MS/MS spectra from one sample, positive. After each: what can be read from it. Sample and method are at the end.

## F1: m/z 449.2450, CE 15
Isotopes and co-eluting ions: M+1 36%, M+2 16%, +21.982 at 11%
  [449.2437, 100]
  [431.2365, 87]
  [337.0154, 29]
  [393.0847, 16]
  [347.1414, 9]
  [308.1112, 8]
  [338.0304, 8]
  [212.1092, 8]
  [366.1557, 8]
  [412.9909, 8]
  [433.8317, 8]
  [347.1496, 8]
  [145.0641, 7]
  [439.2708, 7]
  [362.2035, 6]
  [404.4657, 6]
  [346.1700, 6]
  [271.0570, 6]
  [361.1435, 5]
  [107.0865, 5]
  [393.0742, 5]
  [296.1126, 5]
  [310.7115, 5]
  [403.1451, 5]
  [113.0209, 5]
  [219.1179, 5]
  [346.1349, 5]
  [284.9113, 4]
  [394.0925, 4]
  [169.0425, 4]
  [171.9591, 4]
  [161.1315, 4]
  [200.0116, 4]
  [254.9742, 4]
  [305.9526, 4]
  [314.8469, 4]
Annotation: Losses from the precursor: H2O to 431.2365. Small ions: 107.0865 C8H11+. Formula: undetermined. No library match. RT 7.6 min.

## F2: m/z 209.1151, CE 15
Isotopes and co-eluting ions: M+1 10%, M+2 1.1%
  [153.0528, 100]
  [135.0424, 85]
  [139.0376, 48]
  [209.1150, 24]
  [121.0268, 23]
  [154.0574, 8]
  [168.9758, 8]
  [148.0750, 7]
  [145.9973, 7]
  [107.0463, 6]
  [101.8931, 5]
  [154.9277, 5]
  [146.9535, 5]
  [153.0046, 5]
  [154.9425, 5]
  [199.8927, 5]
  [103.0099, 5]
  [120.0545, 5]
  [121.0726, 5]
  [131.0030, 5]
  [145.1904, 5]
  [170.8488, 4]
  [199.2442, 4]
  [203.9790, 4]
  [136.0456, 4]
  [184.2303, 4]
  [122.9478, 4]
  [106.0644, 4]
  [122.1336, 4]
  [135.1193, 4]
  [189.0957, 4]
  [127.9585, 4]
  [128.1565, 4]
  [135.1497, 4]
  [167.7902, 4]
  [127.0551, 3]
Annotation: Composition C12H17O3+; not identified further. A better scan would help confirm this. Much of the strong signal is not assigned to this ion. RT 7.6 min.

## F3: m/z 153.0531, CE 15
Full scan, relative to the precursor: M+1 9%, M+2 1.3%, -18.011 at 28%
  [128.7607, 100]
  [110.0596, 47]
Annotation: Best ion formula, uncertain: C8H9O3+. A better scan would help confirm this. Much of the strong signal is not assigned to this ion. RT 7.6 min.

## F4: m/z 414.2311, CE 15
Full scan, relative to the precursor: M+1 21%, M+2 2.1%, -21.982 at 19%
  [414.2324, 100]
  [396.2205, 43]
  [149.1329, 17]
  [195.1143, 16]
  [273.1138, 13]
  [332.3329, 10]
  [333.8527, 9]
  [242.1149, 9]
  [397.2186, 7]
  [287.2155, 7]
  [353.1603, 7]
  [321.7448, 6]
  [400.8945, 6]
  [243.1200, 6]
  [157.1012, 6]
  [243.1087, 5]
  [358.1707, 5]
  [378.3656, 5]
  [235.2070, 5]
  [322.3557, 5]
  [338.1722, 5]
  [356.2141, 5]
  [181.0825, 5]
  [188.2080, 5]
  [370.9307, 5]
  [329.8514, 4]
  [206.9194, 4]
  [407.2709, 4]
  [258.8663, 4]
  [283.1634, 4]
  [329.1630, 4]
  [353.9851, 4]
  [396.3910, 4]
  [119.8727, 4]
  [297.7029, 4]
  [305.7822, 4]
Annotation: Losses from the precursor: H2O to 396.2205, C4H8 to 358.1707. Small ions: 157.1012 C12H13+, 149.1329 C11H17+. Formula: undetermined. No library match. RT 8.1 min.

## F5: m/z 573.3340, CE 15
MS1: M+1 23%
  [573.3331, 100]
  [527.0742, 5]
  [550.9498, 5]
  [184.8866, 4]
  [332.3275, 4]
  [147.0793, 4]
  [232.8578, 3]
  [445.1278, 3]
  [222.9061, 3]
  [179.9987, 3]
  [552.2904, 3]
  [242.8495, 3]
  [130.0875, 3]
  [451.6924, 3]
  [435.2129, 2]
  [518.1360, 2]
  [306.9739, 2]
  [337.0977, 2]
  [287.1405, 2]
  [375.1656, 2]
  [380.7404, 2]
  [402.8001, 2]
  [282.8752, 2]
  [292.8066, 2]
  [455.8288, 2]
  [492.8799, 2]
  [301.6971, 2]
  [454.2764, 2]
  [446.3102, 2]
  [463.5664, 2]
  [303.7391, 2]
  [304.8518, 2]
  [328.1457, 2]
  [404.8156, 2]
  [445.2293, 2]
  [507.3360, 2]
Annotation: Reads as multiply charged ion. Another ion of the same compound would help confirm this. Estimated probability 0.90. RT 8.9 min.

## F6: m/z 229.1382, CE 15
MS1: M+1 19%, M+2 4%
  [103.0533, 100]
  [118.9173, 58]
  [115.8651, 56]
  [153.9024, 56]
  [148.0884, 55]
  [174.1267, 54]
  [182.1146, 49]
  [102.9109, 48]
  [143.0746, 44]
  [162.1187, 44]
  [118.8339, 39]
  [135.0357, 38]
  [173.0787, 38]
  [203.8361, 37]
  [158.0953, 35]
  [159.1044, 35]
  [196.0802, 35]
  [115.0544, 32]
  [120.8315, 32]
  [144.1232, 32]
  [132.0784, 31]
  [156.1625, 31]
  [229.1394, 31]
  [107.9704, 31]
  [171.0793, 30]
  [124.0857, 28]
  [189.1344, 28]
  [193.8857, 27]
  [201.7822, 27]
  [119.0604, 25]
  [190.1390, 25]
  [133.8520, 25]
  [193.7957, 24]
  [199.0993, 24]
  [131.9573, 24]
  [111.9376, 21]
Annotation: Small ions: 144.1232 C5H14N5+. Formula: undetermined. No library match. RT 9.9 min.

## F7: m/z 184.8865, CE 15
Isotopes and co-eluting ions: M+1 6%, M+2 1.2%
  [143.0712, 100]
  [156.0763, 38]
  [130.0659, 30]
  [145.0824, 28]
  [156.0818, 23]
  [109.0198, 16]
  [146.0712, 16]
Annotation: Formula: undetermined. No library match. RT 10.6 min.

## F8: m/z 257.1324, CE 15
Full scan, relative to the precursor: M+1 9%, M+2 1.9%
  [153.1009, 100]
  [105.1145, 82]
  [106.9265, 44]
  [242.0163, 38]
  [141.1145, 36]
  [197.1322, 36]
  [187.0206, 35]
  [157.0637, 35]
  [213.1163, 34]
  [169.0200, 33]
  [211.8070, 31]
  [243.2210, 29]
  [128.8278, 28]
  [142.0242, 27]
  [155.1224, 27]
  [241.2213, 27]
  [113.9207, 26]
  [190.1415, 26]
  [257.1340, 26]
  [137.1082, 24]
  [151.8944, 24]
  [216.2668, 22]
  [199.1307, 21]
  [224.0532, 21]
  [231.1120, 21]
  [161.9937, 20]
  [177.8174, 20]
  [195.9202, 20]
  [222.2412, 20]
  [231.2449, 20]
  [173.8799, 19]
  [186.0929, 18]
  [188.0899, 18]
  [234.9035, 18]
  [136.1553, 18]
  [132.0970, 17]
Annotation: Small ions: 137.1082 C8H13N2+, 105.1145 C3H13N4+. Formula: undetermined. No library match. RT 12.0 min.

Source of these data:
Mass spectrometer: Waters SYNAPT G2-S
